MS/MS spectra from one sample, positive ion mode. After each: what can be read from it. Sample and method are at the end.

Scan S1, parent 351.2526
81.0705 43 C6H9+
93.0703 44 C7H9+
105.0702 43 C8H9+
107.0858 39 C8H11+
119.0857 52 C9H11+
121.1014 50 C9H13+
133.1012 57 C10H13+
147.1169 49 C11H15+
159.1168 40 C12H15+
161.1324 85 C12H17+
175.1482 50 C13H19+
241.1948 68 C18H25+
259.2055 100 C18H27O+
351.2532 51 precursor
ID: Probably MG 18:4, C21H34O4, as [M+H]+. Retention time: 9.9 min.

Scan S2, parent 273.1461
107.0859 8 C8H11+
125.0963 9 C8H13O+
145.1009 3 C11H13+
149.0961 11 C10H13O+
157.1012 4 C12H13+
171.1168 4 C13H15+
185.0447 3
185.1322 3 C14H17+
199.1115 4 C14H15O+
213.1270 7 C15H17O+
241.1199 3 C14H18NaO2+
255.1364 3 C15H20NaO2+
255.1745 5
273.1461 100 precursor
ID: C15H22NaO3+; most likely C15H22O3 as [M+Na]+. No structure assigned. This ion alone may not settle the call. Retention time: 9.6 min.

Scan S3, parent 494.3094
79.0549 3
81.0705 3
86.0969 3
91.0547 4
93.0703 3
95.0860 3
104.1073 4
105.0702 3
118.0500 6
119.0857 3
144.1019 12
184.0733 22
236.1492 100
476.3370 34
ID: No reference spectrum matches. Formula: undetermined. Small ions: 144.1019 C7H14NO2+, 118.0500 C4H8NO3+. Retention time: 9.8 min.

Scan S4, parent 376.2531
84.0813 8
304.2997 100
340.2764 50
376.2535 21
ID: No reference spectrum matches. Formula: undetermined. Mass differences fit HCl to 340.2764. Small ions: 84.0813 C5H10N+. Retention time: 9.9 min.

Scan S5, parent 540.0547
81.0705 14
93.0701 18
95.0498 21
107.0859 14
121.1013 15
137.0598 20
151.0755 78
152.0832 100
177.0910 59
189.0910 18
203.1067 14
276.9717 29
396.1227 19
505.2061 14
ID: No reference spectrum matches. Formula: undetermined. Small ions: 121.1013 C9H13+, 107.0859 C8H11+, 95.0498 C6H7O+, 93.0701 C7H9+, 81.0705 C6H9+. Retention time: 8.2 min.

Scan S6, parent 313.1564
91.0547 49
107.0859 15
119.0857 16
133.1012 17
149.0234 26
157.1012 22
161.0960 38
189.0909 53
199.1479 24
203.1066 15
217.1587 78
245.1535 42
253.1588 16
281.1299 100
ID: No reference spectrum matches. Formula: undetermined. Small ions: 161.0960 C11H13O+, 157.1012 C12H13+, 149.0234 C8H5O3+, 133.1012 C10H13+, 119.0857 C9H11+, 107.0859 C8H11+, 91.0547 C7H7+. Often a marker: 149.0234 (phthalate), 91.0547 (benzyl or tropylium); isomers are possible. Retention time: 10.5 min.

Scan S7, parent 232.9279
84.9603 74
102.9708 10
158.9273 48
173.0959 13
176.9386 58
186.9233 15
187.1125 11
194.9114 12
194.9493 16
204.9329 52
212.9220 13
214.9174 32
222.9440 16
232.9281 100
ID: Reads as inorganic or metal-containing ion. Retention time: 13.1 min.

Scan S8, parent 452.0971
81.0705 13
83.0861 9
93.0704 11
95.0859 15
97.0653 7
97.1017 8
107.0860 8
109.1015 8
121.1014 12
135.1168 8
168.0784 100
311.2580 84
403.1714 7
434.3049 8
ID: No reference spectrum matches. Formula: undetermined. Small ions: 135.1168 C10H15+, 121.1014 C9H13+, 109.1015 C8H13+, 107.0860 C8H11+, 97.1017 C7H13+, 97.0653 C6H9O+, 95.0859 C7H11+, 93.0704 C7H9+, 83.0861 C6H11+, 81.0705 C6H9+. Retention time: 9.7 min.

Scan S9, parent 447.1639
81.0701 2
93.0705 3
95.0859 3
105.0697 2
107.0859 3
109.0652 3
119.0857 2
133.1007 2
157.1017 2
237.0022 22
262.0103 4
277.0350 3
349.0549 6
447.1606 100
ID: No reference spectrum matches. Formula candidates: C23H32BrN2O2+, score 0.14. Small ions: 157.1017 C12H13+, 119.0857 C9H11+, 109.0652 C7H9O+, 107.0859 C8H11+, 105.0697 C8H9+, 95.0859 C7H11+, 93.0705 C7H9+, 81.0701 C6H9+. Retention time: 8.3 min.

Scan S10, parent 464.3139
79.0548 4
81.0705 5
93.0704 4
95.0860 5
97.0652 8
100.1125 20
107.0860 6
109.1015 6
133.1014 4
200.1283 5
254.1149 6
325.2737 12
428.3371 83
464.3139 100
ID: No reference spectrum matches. Formula: undetermined. Small ions: 109.1015 C8H13+, 107.0860 C8H11+, 100.1125 C6H14N+, 97.0652 C6H9O+, 95.0860 C7H11+, 93.0704 C7H9+, 81.0705 C6H9+. Retention time: 10.3 min.

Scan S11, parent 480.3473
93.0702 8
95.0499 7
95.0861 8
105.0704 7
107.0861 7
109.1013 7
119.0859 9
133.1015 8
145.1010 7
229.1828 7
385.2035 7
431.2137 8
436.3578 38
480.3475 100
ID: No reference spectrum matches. Formula candidates: C31H46NO3+, score 0.70. Top candidate: [M+H]+ of C31H45NO3. If C31H46NO3+: peaks explained: 436.3578 C30H46NO+, 145.1010 C11H13+, 133.1015 C10H13+, 119.0859 C9H11+, 109.1013 C8H13+, 107.0861 C8H11+, 105.0704 C8H9+, 95.0861 C7H11+, 95.0499 C6H7O+, 93.0702 C7H9+. Mass differences fit CO2 to 436.3578. Retention time: 9.4 min.

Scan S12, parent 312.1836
147.0801 11 C10H11O+
151.0754 10 C9H11O2+
154.0169 54 C3H8NO4S+
165.0907 14 C10H13O2+
193.0856 14
217.1223 16
225.1109 13
232.2271 100 C13H30NO2+
235.1329 16
245.1161 11
263.1287 17
277.1432 13
277.1763 14
295.1543 21
ID: Tentative composition C13H30NO5S+. Retention time: 8.6 min.

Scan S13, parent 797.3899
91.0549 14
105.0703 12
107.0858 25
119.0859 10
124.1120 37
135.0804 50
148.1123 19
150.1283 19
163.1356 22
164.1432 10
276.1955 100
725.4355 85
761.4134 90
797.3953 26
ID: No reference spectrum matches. Formula: undetermined. Small ions: 150.1283 C10H16N+, 148.1123 C10H14N+, 135.0804 C9H11O+, 124.1120 C8H14N+, 119.0859 C9H11+, 107.0858 C8H11+, 105.0703 C8H9+, 91.0549 C7H7+. Retention time: 8.6 min.

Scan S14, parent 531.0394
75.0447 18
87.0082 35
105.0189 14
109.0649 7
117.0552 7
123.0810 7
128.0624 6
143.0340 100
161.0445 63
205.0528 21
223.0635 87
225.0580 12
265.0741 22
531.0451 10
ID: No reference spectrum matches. Formula candidates: C15H19N2O17S+, score 0.13. Small ions: 123.0810 C8H11O+, 117.0552 C5H9O3+, 109.0649 C7H9O+, 105.0189 C3H5O4+, 87.0082 C3H3O3+, 75.0447 C3H7O2+. Retention time: 8.5 min.

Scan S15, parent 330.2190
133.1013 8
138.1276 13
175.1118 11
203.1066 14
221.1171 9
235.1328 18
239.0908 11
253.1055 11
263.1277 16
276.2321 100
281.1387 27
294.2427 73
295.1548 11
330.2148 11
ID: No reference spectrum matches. Formula: undetermined. Mass differences fit HCl to 294.2427. Small ions: 138.1276 C9H16N+, 133.1013 C10H13+. Retention time: 8.2 min.

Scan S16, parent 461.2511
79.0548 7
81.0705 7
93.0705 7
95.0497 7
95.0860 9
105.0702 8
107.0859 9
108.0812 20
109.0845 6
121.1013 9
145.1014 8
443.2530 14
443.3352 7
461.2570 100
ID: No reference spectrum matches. Formula: undetermined. Small ions: 145.1014 C11H13+, 121.1013 C9H13+, 108.0812 C7H10N+, 107.0859 C8H11+, 105.0702 C8H9+, 95.0860 C7H11+, 95.0497 C6H7O+, 93.0705 C7H9+, 81.0705 C6H9+, 79.0548 C6H7+. Retention time: 8.8 min.

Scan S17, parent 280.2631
81.0705 95 C6H9+
83.0861 51 C6H11+
93.0703 28 C7H9+
95.0859 100 C7H11+
97.1016 39 C7H13+
109.1014 68 C8H13+
119.0857 29 C9H11+
121.1014 39 C9H13+
123.1170 36 C9H15+
133.1012 43 C10H13+
147.1165 29 C11H15+
245.2261 77 C18H29+
263.2369 75 C18H31O+
280.2632 44 precursor
ID: Probably FA 18:2 amide, C18H33NO, as [M+H]+. Retention time: 11.3 min.

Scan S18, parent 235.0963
95.0496 19 C6H7O+
119.0857 17 C9H11+
123.0442 13 C7H7O2+
133.0648 13 C9H9O+
147.0804 27 C10H11O+
147.1168 15 C11H15+
161.0597 28 C10H9O2+
161.0960 52 C11H13O+
175.0754 33 C11H11O2+
175.1117 38
189.1275 17
203.1066 67
204.0779 13 C12H12O3+•
235.0961 100 precursor
ID: The ion is C13H15O4+. Retention time: 8.1 min.

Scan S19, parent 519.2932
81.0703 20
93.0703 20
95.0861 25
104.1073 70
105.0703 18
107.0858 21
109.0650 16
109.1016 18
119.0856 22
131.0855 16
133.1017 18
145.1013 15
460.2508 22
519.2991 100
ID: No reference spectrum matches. Formula: undetermined. Small ions: 145.1013 C11H13+, 133.1017 C10H13+, 131.0855 C10H11+, 119.0856 C9H11+, 109.1016 C8H13+, 109.0650 C7H9O+, 107.0858 C8H11+, 105.0703 C8H9+, 104.1073 C5H14NO+, 95.0861 C7H11+, 93.0703 C7H9+, 81.0703 C6H9+. Often a marker: 104.1073 (choline); isomers are possible. Retention time: 10.3 min.

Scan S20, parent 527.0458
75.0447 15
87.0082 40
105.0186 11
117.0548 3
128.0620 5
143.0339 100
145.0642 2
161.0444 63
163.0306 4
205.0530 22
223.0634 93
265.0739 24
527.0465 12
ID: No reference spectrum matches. Formula: undetermined. Small ions: 105.0186 C3H5O4+, 87.0082 C3H3O3+, 75.0447 C3H7O2+. Retention time: 8.5 min.

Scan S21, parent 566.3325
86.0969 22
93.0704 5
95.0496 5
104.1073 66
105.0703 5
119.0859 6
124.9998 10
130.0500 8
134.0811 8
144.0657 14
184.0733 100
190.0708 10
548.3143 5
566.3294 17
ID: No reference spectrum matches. Formula candidates: C30H48NO9+, score 0.73. If C30H48NO9+: fragments: 190.0708 C7H12NO5+, 119.0859 C9H11+, 105.0703 C8H9+, 95.0496 C6H7O+, 93.0704 C7H9+. Retention time: 9.8 min.

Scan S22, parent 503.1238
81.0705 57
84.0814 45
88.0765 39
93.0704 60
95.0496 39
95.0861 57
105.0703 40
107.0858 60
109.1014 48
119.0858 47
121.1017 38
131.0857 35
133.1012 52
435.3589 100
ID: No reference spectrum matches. Formula: undetermined. Small ions: 133.1012 C10H13+, 131.0857 C10H11+, 121.1017 C9H13+, 119.0858 C9H11+, 109.1014 C8H13+, 107.0858 C8H11+, 105.0703 C8H9+, 95.0861 C7H11+, 95.0496 C6H7O+, 93.0704 C7H9+, 84.0814 C5H10N+, 81.0705 C6H9+. Often a marker: 84.0814 (lysine or pipecolate immonium); isomers are possible. Retention time: 9.8 min.

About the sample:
Source given for the study: environmental samples
MS platform: Q Exactive
Study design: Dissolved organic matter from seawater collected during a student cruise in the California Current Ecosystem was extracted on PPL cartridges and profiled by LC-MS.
Material: seawater dissolved organic matter
Setting: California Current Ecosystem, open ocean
Extract: solid-phase extraction, PPL cartridge
Study: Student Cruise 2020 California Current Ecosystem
Keywords: DOM, Ocean, CCE
